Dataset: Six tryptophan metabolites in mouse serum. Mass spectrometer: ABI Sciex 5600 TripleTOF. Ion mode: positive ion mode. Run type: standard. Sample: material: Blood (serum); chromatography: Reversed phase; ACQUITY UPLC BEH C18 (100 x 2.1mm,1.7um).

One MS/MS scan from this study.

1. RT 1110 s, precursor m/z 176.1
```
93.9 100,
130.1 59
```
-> Reads as inorganic or metal-containing ion. A better scan would help confirm this. Estimated probability 0.78.
